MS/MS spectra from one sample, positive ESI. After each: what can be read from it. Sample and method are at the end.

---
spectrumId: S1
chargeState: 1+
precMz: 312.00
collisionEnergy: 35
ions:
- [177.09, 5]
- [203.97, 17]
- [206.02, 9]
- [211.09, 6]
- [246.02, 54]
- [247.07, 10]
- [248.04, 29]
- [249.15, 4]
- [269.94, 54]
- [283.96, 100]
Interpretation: Likely inorganic or metal-containing ion. A better scan would help confirm this. Retention 2.0 min.

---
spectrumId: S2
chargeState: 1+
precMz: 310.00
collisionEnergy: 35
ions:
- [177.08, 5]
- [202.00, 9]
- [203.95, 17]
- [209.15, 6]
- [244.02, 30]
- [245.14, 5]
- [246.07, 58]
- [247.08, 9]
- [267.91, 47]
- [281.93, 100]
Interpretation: Likely inorganic or metal-containing ion. A better scan would help confirm this. Retention 2.1 min.

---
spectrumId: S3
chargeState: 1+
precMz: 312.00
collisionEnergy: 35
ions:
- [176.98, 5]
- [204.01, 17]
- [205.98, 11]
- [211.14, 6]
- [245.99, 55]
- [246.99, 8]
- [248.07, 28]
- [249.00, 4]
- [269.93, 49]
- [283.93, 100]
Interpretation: Likely inorganic or metal-containing ion. A better scan would help confirm this. Retention 2.1 min.

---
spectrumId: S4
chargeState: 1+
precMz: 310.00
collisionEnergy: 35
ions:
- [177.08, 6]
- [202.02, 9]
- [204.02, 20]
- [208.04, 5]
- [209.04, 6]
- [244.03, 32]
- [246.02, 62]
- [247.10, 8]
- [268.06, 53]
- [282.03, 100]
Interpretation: Likely inorganic or metal-containing ion. A better scan would help confirm this. Retention 2.1 min.

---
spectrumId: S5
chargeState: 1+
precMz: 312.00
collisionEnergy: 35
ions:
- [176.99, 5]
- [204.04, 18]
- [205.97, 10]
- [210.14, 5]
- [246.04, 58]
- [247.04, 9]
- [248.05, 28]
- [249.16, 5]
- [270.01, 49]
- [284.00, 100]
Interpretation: Likely inorganic or metal-containing ion. A better scan would help confirm this. Retention 2.1 min.

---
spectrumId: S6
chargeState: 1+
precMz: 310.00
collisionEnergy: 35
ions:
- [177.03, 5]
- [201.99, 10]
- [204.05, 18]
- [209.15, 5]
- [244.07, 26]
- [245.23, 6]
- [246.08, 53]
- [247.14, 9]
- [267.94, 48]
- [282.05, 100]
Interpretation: Likely inorganic or metal-containing ion. A better scan would help confirm this. Retention 2.1 min.

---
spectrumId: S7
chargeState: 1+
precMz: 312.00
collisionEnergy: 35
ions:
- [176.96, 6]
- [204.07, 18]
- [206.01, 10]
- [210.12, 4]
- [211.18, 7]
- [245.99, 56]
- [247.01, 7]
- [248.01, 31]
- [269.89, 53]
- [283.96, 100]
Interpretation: Likely inorganic or metal-containing ion. A better scan would help confirm this. Retention 2.1 min.

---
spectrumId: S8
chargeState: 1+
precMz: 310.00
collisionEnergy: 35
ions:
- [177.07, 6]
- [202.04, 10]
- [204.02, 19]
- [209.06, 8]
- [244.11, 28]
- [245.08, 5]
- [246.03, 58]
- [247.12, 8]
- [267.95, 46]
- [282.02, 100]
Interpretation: Likely inorganic or metal-containing ion. A better scan would help confirm this. Retention 2.1 min.

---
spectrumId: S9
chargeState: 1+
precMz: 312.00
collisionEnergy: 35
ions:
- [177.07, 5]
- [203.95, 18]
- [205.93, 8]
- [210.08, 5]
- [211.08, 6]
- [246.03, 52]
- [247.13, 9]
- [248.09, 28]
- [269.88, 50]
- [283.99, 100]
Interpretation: Likely inorganic or metal-containing ion. Retention 2.1 min.

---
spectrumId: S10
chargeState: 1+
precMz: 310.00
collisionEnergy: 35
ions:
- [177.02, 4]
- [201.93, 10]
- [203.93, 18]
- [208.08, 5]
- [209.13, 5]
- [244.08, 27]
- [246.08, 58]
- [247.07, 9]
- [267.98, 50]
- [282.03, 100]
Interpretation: Likely inorganic or metal-containing ion. A better scan would help confirm this. Retention 2.2 min.

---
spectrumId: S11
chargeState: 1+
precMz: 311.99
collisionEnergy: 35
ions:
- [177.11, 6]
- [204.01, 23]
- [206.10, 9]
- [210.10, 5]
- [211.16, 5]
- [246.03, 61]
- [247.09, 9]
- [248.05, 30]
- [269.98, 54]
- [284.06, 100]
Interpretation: Likely inorganic or metal-containing ion. A better scan would help confirm this. Retention 2.2 min.

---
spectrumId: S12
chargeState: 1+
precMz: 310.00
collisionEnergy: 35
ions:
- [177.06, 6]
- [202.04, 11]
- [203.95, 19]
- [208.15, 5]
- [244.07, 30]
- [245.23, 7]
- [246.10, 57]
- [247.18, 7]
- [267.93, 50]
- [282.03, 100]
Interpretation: Likely inorganic or metal-containing ion. A better scan would help confirm this. Retention 2.2 min.

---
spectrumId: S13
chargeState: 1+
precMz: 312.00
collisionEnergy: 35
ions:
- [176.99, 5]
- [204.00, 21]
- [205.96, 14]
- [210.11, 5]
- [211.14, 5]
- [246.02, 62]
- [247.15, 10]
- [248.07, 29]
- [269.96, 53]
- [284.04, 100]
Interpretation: Likely inorganic or metal-containing ion. A better scan would help confirm this. Retention 2.2 min.

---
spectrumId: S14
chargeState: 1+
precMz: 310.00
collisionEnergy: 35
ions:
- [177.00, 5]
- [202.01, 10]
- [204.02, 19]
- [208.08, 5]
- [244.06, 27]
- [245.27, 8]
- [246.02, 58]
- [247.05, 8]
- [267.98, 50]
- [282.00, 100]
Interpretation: Likely inorganic or metal-containing ion. A better scan would help confirm this. Retention 2.2 min.

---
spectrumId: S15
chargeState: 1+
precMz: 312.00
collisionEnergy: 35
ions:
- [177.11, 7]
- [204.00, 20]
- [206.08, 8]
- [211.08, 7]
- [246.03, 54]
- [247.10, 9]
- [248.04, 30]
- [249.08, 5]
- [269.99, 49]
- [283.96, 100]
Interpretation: Likely inorganic or metal-containing ion. A better scan would help confirm this. Retention 2.2 min.

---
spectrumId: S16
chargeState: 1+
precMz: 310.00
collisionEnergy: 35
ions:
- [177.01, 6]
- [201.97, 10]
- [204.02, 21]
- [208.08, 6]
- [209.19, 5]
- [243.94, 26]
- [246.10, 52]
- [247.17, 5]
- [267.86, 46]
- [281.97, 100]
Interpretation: Likely inorganic or metal-containing ion. A better scan would help confirm this. Retention 2.2 min.

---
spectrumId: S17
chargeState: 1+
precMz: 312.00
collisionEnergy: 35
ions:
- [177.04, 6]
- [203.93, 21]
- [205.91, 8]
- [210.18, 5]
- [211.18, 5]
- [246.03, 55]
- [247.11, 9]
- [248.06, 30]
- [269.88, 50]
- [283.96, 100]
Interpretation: Likely inorganic or metal-containing ion. A better scan would help confirm this. Retention 2.2 min.

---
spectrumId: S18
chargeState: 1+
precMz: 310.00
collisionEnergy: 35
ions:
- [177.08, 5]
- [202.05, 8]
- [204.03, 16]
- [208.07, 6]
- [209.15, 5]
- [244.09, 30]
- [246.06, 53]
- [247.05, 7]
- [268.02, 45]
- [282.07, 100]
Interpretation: Likely inorganic or metal-containing ion. A better scan would help confirm this. Retention 2.3 min.

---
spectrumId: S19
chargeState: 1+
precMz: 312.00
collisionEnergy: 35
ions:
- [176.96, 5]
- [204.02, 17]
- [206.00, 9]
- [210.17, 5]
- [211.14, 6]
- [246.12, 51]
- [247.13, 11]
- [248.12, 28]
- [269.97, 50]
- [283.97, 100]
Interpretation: Likely inorganic or metal-containing ion. A better scan would help confirm this. Retention 2.3 min.

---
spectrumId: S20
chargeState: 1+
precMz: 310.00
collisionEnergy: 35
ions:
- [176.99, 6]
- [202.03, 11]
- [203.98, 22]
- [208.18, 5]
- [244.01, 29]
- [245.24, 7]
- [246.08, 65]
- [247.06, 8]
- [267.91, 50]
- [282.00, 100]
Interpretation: Likely inorganic or metal-containing ion. A better scan would help confirm this. Retention 2.3 min.

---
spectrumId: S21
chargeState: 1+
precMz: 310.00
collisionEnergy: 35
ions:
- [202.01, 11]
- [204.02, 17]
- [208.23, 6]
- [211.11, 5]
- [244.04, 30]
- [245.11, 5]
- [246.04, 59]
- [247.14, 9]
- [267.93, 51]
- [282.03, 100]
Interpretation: Likely inorganic or metal-containing ion. A better scan would help confirm this. Retention 2.3 min.

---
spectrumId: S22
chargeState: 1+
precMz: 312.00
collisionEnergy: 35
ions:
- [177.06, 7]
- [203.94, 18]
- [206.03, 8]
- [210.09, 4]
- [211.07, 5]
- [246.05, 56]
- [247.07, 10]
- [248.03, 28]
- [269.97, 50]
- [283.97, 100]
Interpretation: Likely inorganic or metal-containing ion. A better scan would help confirm this. Retention 2.3 min.

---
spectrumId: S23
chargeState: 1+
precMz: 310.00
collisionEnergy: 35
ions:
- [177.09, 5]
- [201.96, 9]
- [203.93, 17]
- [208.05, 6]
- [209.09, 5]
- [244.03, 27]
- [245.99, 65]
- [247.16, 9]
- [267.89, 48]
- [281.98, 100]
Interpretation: Likely inorganic or metal-containing ion. A better scan would help confirm this. Retention 2.3 min.

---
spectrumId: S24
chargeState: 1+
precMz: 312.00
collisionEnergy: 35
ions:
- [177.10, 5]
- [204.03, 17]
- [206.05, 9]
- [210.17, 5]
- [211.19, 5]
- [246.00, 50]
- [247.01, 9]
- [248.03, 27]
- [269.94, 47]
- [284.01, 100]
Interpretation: Likely inorganic or metal-containing ion. A better scan would help confirm this. Retention 2.3 min.

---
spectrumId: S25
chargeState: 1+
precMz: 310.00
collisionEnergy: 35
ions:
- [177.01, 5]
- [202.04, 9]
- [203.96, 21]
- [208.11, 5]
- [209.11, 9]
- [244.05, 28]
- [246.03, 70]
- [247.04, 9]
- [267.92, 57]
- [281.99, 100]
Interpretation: Likely inorganic or metal-containing ion. A better scan would help confirm this. Retention 2.4 min.

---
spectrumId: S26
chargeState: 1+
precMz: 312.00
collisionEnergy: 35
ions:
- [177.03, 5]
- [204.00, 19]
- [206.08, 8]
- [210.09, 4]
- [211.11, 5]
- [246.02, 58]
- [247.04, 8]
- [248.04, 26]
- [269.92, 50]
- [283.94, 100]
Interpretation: Likely inorganic or metal-containing ion. A better scan would help confirm this. Retention 2.4 min.

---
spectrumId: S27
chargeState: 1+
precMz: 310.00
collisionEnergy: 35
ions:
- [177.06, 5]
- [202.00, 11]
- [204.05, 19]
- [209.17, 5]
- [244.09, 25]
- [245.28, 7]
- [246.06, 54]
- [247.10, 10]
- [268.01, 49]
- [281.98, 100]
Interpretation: Likely inorganic or metal-containing ion. A better scan would help confirm this. Retention 2.4 min.

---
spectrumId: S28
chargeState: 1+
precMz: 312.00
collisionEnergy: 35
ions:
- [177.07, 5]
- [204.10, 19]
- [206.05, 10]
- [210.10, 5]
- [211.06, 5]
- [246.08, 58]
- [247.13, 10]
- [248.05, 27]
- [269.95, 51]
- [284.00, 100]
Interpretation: Likely inorganic or metal-containing ion. A better scan would help confirm this. Retention 2.4 min.

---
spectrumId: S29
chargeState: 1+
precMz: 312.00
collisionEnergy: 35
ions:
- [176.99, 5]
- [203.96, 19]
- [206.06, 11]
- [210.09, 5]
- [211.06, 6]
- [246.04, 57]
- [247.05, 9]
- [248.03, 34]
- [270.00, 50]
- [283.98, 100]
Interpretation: Likely inorganic or metal-containing ion. A better scan would help confirm this. Retention 2.4 min.

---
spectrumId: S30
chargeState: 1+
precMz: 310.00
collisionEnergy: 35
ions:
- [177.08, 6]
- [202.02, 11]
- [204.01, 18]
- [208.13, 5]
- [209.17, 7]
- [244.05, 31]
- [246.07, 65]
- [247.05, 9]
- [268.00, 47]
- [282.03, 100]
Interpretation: Likely inorganic or metal-containing ion. A better scan would help confirm this. Retention 2.4 min.

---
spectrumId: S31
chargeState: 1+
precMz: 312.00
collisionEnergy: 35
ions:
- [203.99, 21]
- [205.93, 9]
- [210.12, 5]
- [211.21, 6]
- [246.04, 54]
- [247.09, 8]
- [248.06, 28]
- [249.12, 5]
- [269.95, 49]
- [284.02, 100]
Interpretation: Likely inorganic or metal-containing ion. A better scan would help confirm this. Retention 2.5 min.

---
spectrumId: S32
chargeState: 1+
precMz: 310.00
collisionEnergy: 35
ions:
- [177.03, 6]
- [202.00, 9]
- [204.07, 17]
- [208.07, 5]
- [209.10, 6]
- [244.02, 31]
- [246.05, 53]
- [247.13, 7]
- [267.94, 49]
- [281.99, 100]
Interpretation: Likely inorganic or metal-containing ion. A better scan would help confirm this. Retention 2.5 min.

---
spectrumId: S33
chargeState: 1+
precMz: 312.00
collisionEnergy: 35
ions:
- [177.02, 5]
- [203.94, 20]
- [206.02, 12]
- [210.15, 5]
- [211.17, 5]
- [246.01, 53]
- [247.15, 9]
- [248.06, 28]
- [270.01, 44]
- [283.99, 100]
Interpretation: Likely inorganic or metal-containing ion. A better scan would help confirm this. Retention 2.5 min.

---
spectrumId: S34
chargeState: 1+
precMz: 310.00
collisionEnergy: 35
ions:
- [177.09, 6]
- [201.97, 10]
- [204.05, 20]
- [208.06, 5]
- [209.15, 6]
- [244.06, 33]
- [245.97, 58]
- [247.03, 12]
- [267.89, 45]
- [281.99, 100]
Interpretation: Likely inorganic or metal-containing ion. A better scan would help confirm this. Retention 2.5 min.

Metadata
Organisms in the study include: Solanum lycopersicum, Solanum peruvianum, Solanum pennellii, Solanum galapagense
Mass spectrometer: LTQ-FT (Thermo Fisher Scientific)
This injection: tissue: fruit; organism: Solanum lycopersicum; cultivar: Micro-Tom
Project: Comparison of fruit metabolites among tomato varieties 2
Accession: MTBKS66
